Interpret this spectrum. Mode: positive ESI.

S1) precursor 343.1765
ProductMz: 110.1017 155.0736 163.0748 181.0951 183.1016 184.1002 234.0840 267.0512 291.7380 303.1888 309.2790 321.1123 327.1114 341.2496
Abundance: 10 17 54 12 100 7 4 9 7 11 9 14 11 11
Candidate ion formulas, none certain: C18H23N4O3+, score 0.08. Retention time: 1.2 min.

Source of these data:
Acquired on: maXis
This injection: run type: blank
Title: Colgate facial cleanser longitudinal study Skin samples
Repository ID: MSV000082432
